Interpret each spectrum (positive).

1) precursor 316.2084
81.0695 8.0 <C6H9+>
93.0694 8.1 <C7H9+>
95.0850 9.0 <C7H11+>
107.0849 20.5 <C8H11+>
109.1007 9.2 <C8H13+>
121.1003 9.7 <C9H13+ loss of C11H17NS>
124.0208 12.9 <C6H6NS+ loss of C14H24>
125.0285 7.0 <C6H7NS+•>
138.0366 24.7 <C7H8NS+ loss of C13H22>
166.0680 7.6 <C9H12NS+ loss of C11H18>
232.1147 21.3 <C14H18NS+ loss of C6H12>
296.3306 10.2
314.3409 7.8
316.2087 100.0 <precursor>
ID: Ion formula probably C20H30NS+. Confidence 0.51. RT 12.1 min.

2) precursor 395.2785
95.0849 21.7 <C7H11+>
99.0436 85.8 <C5H7O2+>
105.0693 16.0 <C8H9+>
109.1004 16.7 <C8H13+>
119.0850 28.9 <C9H11+>
133.1004 20.1 <C10H13+>
147.1161 17.0 <C11H15+>
243.2104 30.4 <C18H27+ loss of C5H12O5>
295.2193 100.0
296.2229 19.0
303.2307 18.2 <C20H31O2+ loss of C3H8O3>
317.2469 79.3 <C21H33O2+ loss of C2H6O3>
318.2509 19.5
393.2566 68.1
ID: Ion formula probably C23H39O5+. Confidence 0.77. RT 12.1 min.
Candidates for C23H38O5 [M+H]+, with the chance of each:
- COC1CC(CCC2(C)C(C)C(O)CC3(C)C(COC(C)=O)=CCCC32)CO1, p=0.14
- COC1CC(CCC2(C)C(C)CCC3(CO)C(COC(C)=O)=CCCC32)CO1 (in silico), p=0.03
- not listed, p=0.83

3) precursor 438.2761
95.0850 9.5 <C7H11+>
105.0695 16.7 <C8H9+>
147.1164 19.0 <C11H15+>
157.1004 26.5 <C12H13+>
175.1113 62.6 <C12H15O+>
210.1037 12.1 <C12H17ClN+>
211.0881 88.9 <C12H16ClO+>
212.0924 12.2
213.0856 24.0
228.1145 14.5 <C12H19ClNO+>
406.2506 100.0 <C24H37ClNO2+ loss of CH4O>
407.2542 24.7
408.2488 29.2
438.2770 63.8 <precursor>
ID: Ion C25H41ClNO3+, likely [M+H]+ of C25H40ClNO3; structure open. Confidence 0.81. RT 12.2 min.

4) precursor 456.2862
95.0849 23.5 <C7H11+>
147.1162 27.3 <C11H15+>
157.1008 29.0 <C12H13+>
175.1114 76.0 <C12H15O+>
192.1379 25.5 <C12H18NO+>
211.0882 74.2 <C12H16ClO+>
213.0854 22.1
228.1145 31.2 <C12H19ClNO+>
406.2502 100.0 <C24H37ClNO2+ loss of CH6O2>
408.2480 24.7
408.3111 29.8 <C24H42NO4+ loss of CHCl>
424.2612 45.4 <C24H39ClNO3+ loss of CH4O>
438.2764 57.8 <C25H41ClNO3+ loss of H2O>
456.2870 71.5 <precursor>
ID: Ion formula probably C25H43ClNO4+. Confidence 0.54. RT 12.2 min.

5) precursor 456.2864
95.0850 21.9 <C7H11+>
147.1162 26.5 <C11H15+>
157.1004 35.2 <C12H13+>
175.1110 79.9 <C12H15O+>
192.1376 25.6 <C12H18NO+>
211.0876 87.8 <C12H16ClO+>
213.0849 22.6
228.1143 34.3 <C12H19ClNO+>
406.2502 100.0 <C24H37ClNO2+ loss of CH6O2>
407.2539 25.1
408.2484 30.0
424.2608 50.9 <C24H39ClNO3+ loss of CH4O>
438.2768 60.4 <C25H41ClNO3+ loss of H2O>
456.2872 73.7 <precursor>
ID: Ion formula probably C25H43ClNO4+. Confidence 0.54. RT 12.2 min.

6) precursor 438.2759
105.0695 11.7 <C8H9+>
147.1162 16.4 <C11H15+>
157.1006 24.5 <C12H13+>
175.1112 57.8 <C12H15O+>
176.1144 7.1
210.1040 11.3 <C12H17ClN+>
211.0878 79.3 <C12H16ClO+>
212.0923 11.2
213.0852 22.5
228.1143 14.9 <C12H19ClNO+>
406.2504 100.0 <C24H37ClNO2+ loss of CH4O>
407.2537 26.1
408.2483 28.6
438.2769 62.6 <precursor>
ID: Ion C25H41ClNO3+, likely [M+H]+ of C25H40ClNO3; structure open. Confidence 0.81. RT 12.2 min.

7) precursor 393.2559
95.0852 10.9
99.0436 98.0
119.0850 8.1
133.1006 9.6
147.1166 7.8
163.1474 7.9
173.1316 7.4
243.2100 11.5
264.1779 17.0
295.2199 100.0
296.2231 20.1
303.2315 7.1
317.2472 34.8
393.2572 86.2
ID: Formula candidates: C22H37N2O2S+ (97% of fragment height). If right, neutral C22H36N2O2S, [M+H]+. Under C22H37N2O2S+: fragments: 317.2472 C21H33O2+, 303.2315 C20H31O2+, 295.2199 C17H31N2S+, 264.1779 C16H26NS+, 243.2100 C18H27+, 173.1316 C13H17+, 163.1474 C12H19+, 147.1166 C11H15+, 133.1006 C10H13+, 119.0850 C9H11+, 99.0436 C5H7O2+, 95.0852 C7H11+. RT 12.2 min.

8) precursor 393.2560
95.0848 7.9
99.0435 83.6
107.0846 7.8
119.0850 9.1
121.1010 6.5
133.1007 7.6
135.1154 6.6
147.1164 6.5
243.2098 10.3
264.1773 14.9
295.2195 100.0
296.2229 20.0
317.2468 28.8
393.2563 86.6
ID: Formula candidates: C22H37N2O2S+ (93% of fragment height). If right, neutral C22H36N2O2S, [M+H]+. Under C22H37N2O2S+: peaks explained: 317.2468 C21H33O2+, 295.2195 C17H31N2S+, 264.1773 C16H26NS+, 243.2098 C18H27+, 147.1164 C11H15+, 135.1154 C10H15+, 133.1007 C10H13+, 121.1010 C9H13+, 119.0850 C9H11+, 107.0846 C8H11+, 99.0435 C5H7O2+, 95.0848 C7H11+. RT 12.2 min.

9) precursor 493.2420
161.1318 28.1 <C12H17+>
163.1474 37.4 <C12H19+>
175.1473 20.3 <C13H19+>
239.1787 23.4 <C18H23+>
267.1736 83.1 <C19H23O+>
285.1841 63.5 <C19H25O2+>
295.1685 72.5 <C20H23O2+ loss of C6H14O7>
313.1789 94.3 <C20H25O3+ loss of C6H12O6>
314.1825 18.5
345.2055 22.1 <C21H29O4+ loss of C5H8O5>
355.1899 28.9 <C22H27O4+ loss of C4H10O5>
373.2002 30.8 <C22H29O5+ loss of C4H8O4>
433.2214 20.6 <C24H33O7+ loss of C2H4O2>
491.2896 100.0
ID: Ion C26H37O9+, likely [M+H]+ of C26H36O9; structure open. Confidence 0.99. RT 12.3 min.

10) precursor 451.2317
95.0853 16.2 <C7H11+>
109.1006 18.4 <C8H13+>
163.1477 24.6 <C12H19+>
175.1111 16.4 <C12H15O+>
211.0878 18.6
267.1736 20.0 <C19H23O+ loss of C5H12O7>
285.1841 26.9 <C19H25O2+ loss of C5H10O6>
295.1687 17.3
303.1949 17.2 <C19H27O3+ loss of C5H8O5>
313.1792 27.6 <C20H25O3+ loss of C4H10O5>
331.1899 21.7 <C20H27O4+ loss of C4H8O4>
406.2501 21.6
408.3103 16.7
451.2318 100.0 <precursor>
ID: Ion C24H35O8+, likely [M+H]+ of C24H34O8; structure open. Confidence 0.85. RT 12.3 min.

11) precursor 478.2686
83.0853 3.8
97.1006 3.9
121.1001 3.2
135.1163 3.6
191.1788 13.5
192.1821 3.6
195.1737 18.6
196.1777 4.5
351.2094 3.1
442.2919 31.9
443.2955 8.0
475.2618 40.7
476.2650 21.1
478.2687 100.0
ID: Composition C25H42ClNNaO4+; not identified further. A better scan would help confirm this. RT 12.3 min.

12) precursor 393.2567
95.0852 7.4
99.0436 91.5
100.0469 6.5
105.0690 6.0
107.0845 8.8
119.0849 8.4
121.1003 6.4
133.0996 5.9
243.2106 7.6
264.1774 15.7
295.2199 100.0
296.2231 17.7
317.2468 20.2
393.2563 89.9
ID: Formula candidates: C22H37N2O2S+ (90% of fragment height). If right, neutral C22H36N2O2S, [M+H]+. Under C22H37N2O2S+: fragments: 317.2468 C21H33O2+, 295.2199 C17H31N2S+, 264.1774 C16H26NS+, 243.2106 C18H27+, 121.1003 C9H13+, 119.0849 C9H11+, 107.0845 C8H11+, 105.0690 C8H9+, 99.0436 C5H7O2+, 95.0852 C7H11+. RT 12.3 min.

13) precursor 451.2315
95.0851 14.1 <C7H11+>
109.1007 17.5 <C8H13+>
163.1475 24.4 <C12H19+>
175.1115 11.4 <C12H15O+>
177.1633 17.9 <C13H21+>
211.0880 11.6
267.1739 18.5 <C19H23O+ loss of C5H12O7>
285.1847 26.2 <C19H25O2+ loss of C5H10O6>
295.1691 17.9
303.1952 16.9 <C19H27O3+ loss of C5H8O5>
313.1798 28.6 <C20H25O3+ loss of C4H10O5>
331.1903 20.8 <C20H27O4+ loss of C4H8O4>
406.2503 14.6
451.2324 100.0 <precursor>
ID: Ion C24H35O8+, likely [M+H]+ of C24H34O8; structure open. Confidence 0.85. RT 12.3 min.

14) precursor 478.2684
95.0854 5.5 <C7H11+>
107.0847 4.6 <C8H11+>
109.1002 4.5 <C8H13+>
121.1007 7.6 <C9H13+>
135.1164 6.8 <C10H15+>
191.1792 37.2 <C14H23+>
192.1820 8.6
195.1741 16.9 <C13H23O+>
196.1770 3.8
442.2932 37.3 <C25H41NNaO4+ loss of HCl>
443.2955 8.8
475.2627 34.4
476.2653 15.6
478.2692 100.0
ID: Ion C25H42ClNNaO4+, likely [M+Na]+ of C25H42ClNO4; structure open. A better scan would help confirm this. Confidence 0.82. RT 12.3 min.

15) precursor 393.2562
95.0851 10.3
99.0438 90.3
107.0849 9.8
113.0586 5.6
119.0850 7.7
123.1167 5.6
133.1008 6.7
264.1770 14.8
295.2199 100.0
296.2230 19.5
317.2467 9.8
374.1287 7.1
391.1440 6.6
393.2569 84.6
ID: Formula candidates: C22H37N2O2S+ (86% of fragment height). If right, neutral C22H36N2O2S, [M+H]+. Under C22H37N2O2S+: assigned ions: 317.2467 C21H33O2+, 295.2199 C17H31N2S+, 264.1770 C16H26NS+, 133.1008 C10H13+, 123.1167 C9H15+, 119.0850 C9H11+, 113.0586 C6H9O2+, 107.0849 C8H11+, 99.0438 C5H7O2+, 95.0851 C7H11+. RT 12.3 min.

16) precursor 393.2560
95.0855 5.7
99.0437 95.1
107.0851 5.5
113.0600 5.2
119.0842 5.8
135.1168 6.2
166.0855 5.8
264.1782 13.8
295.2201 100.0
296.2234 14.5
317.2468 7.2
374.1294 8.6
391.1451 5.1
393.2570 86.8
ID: Formula candidates: C22H37N2O2S+ (83% of fragment height). If right, neutral C22H36N2O2S, [M+H]+. Under C22H37N2O2S+: main product ions: 317.2468 C21H33O2+, 295.2201 C17H31N2S+, 264.1782 C16H26NS+, 166.0855 C9H12NO2+, 135.1168 C10H15+, 119.0842 C9H11+, 113.0600 C6H9O2+, 107.0851 C8H11+, 99.0437 C5H7O2+, 95.0855 C7H11+. RT 12.3 min.

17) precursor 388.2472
93.0697 6.1 <C7H9+>
95.0853 8.5 <C7H11+>
107.0850 9.5 <C8H11+>
109.1010 6.5 <C8H13+>
121.1006 16.5 <C9H13+>
135.1163 16.5 <C10H15+>
149.1326 4.8 <C11H17+>
163.1479 17.7 <C12H19+>
164.0703 8.5 <C9H10NO2+>
191.1790 100.0 <C14H23+ loss of C9H11NO4>
192.1823 15.1
224.0919 11.2 <C11H14NO4+ loss of C12H20>
372.1312 4.1
386.2364 4.5
ID: Ion C23H34NO4+, likely [M+H]+ of C23H33NO4; structure open. Confidence 0.74. RT 12.4 min.

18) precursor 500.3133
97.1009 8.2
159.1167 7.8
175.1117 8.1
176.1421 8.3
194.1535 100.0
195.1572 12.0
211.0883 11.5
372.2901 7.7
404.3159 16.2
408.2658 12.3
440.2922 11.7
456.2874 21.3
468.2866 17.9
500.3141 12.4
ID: Precursor loses CH4O to 468.2866, C2H4O2 to 440.2922. Small ions: 159.1167 C12H15+, 97.1009 C7H13+. RT 12.4 min.

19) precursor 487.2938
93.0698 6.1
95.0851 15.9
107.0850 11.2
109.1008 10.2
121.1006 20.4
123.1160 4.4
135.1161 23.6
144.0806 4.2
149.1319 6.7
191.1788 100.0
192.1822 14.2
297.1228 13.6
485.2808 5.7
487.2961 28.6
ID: Small ions: 149.1319 C11H17+, 135.1161 C10H15+, 121.1006 C9H13+, 109.1008 C8H13+, 107.0850 C8H11+, 95.0851 C7H11+, 93.0698 C7H9+. Formula candidates: C31H39N2O3+ (85% of fragment height). RT 12.4 min.

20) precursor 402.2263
95.0847 4.6 <C7H11+>
109.1004 3.8 <C8H13+>
163.1473 3.9 <C12H19+>
178.0494 4.8 <C9H8NO3+>
186.0537 5.6 <C11H8NO2+>
189.0538 16.5 <C11H9O3+>
190.0535 3.5
191.1784 5.9 <C14H23+>
204.0650 13.9 <C11H10NO3+ loss of C12H22O2>
232.0595 8.4 <C12H10NO4+ loss of C11H22O>
236.0910 5.0 <C12H14NO4+ loss of C11H18O>
246.0749 4.4 <C13H12NO4+ loss of C10H20O>
374.2317 8.2 <C22H32NO4+ loss of CO>
402.2267 100.0 <precursor>
ID: Ion C23H32NO5+, likely [M+H]+ of C23H31NO5; structure open. Confidence 0.78. RT 12.5 min.

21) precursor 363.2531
95.0851 27.5 <C7H11+>
105.0693 18.0 <C8H9+>
107.0853 19.8 <C8H11+>
109.1009 23.3 <C8H13+>
116.0701 48.2
119.0851 30.7 <C9H11+>
121.1005 18.0 <C9H13+>
133.1008 28.8 <C10H13+>
147.1161 21.0 <C11H15+>
161.1316 22.8 <C12H17+>
207.1373 21.9 <C13H19O2+ loss of C9H16O2>
303.2313 100.0 <C20H31O2+ loss of C2H4O2>
304.2354 23.2
321.2413 22.7 <C20H33O3+ loss of C2H2O>
ID: Ion C22H35O4+, likely [M+H]+ of C22H34O4; structure open. Confidence 0.82. RT 12.5 min.

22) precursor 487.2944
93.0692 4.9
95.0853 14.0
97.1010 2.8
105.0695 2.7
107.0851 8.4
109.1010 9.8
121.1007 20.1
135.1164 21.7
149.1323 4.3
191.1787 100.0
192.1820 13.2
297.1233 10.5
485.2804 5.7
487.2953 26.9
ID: Small ions: 135.1164 C10H15+, 121.1007 C9H13+, 109.1010 C8H13+, 107.0851 C8H11+, 95.0853 C7H11+. Formula candidates: C31H39N2O3+ (88% of fragment height). RT 12.5 min.

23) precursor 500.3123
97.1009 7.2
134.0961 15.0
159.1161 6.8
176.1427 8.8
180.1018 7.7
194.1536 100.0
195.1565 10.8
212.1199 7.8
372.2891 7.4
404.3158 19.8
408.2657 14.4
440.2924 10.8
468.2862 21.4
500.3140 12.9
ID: Precursor loses CH4O to 468.2862, C2H4O2 to 440.2924. Small ions: 159.1161 C12H15+, 134.0961 C9H12N+, 97.1009 C7H13+. Formula candidates: C26H47NO6P+ (88% of fragment height). RT 12.5 min.

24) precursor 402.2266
95.0853 4.3 <C7H11+>
109.1005 4.4 <C8H13+>
163.1472 4.3 <C12H19+>
178.0498 4.7 <C9H8NO3+>
186.0542 6.9 <C11H8NO2+>
189.0544 16.4 <C11H9O3+>
191.1790 3.9 <C14H23+>
204.0649 13.9 <C11H10NO3+ loss of C12H22O2>
218.0813 3.5 <C12H12NO3+ loss of C11H20O2>
232.0605 11.0 <C12H10NO4+ loss of C11H22O>
236.0911 5.2 <C12H14NO4+ loss of C11H18O>
246.0754 3.9 <C13H12NO4+ loss of C10H20O>
374.2317 6.5 <C22H32NO4+ loss of CO>
402.2266 100.0 <precursor>
ID: Ion C23H32NO5+, likely [M+H]+ of C23H31NO5; structure open. Confidence 0.77. RT 12.5 min.

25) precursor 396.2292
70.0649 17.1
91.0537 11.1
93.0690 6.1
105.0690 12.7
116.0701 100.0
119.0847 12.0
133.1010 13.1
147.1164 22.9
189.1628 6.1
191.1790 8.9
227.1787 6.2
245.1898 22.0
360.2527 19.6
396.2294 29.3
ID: Precursor loses HCl to 360.2527. Small ions: 147.1164 C11H15+, 133.1010 C10H13+, 119.0847 C9H11+, 116.0701 C5H10NO2+, 105.0690 C8H9+, 93.0690 C7H9+, 91.0537 C7H7+, 70.0649 C4H8N+. Often a marker: 70.0649 (proline immonium); isomers are possible. Formula candidates: C21H35NO4P+ (87% of fragment height). RT 12.5 min.

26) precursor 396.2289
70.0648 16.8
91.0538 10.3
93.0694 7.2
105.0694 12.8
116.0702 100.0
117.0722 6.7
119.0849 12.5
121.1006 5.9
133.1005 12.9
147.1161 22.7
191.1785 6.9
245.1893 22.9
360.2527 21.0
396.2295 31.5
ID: Formula candidates: C21H35NO4P+ (90% of fragment height). Under C21H35NO4P+: assigned ions: 245.1893 C17H25O+, 191.1785 C14H23+, 147.1161 C11H15+, 133.1005 C10H13+, 121.1006 C9H13+, 119.0849 C9H11+, 105.0694 C8H9+, 93.0694 C7H9+, 91.0538 C7H7+, 70.0648 C4H8N+. RT 12.5 min.

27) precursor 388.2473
93.0693 5.6 <C7H9+>
95.0852 12.2 <C7H11+>
107.0851 10.1 <C8H11+>
109.1004 8.5 <C8H13+>
116.0694 5.4 <C5H10NO2+>
121.1006 16.6 <C9H13+>
135.1164 17.6 <C10H15+>
163.1474 36.3 <C12H19+>
164.0703 17.9 <C9H10NO2+>
191.1788 100.0 <C14H23+ loss of C9H11NO4>
192.1823 14.3
224.0914 26.7 <C11H14NO4+ loss of C12H20>
385.2355 5.7
386.2373 22.1
ID: Ion C23H34NO4+, likely [M+H]+ of C23H33NO4; structure open. Confidence 0.74. RT 12.6 min.

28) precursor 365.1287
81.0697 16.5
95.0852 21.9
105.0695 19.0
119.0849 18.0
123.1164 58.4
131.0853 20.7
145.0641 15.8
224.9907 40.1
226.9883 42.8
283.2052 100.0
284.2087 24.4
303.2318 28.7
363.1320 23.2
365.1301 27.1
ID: Small ions: 131.0853 C10H11+, 123.1164 C9H15+, 119.0849 C9H11+, 105.0695 C8H9+, 95.0852 C7H11+, 81.0697 C6H9+. RT 12.6 min.

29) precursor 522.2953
107.0852 5.5 <C8H11+>
134.0956 7.1 <C9H12N+>
180.1017 5.5 <C10H14NO2+>
194.1008 7.3
222.0945 7.7
278.1566 5.6
338.2687 5.9
462.2760 25.6 <C31H37NNaO+ loss of C2H4O2>
463.2799 7.2
464.2751 8.2
522.2960 100.0 <precursor>
ID: Ion formula probably C33H41NNaO3+. This ion alone may not settle the call. Confidence 0.59. RT 12.6 min.

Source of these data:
Sample origin: Dendrilla (sponge)
Run details: method: C18 reversed phase, positive ESI, Bruker ImpactII Qq-TOF; material: frozen sponge tissue; setting: Solomon Islands; extract: dichloromethane-methanol (1:1)
Project: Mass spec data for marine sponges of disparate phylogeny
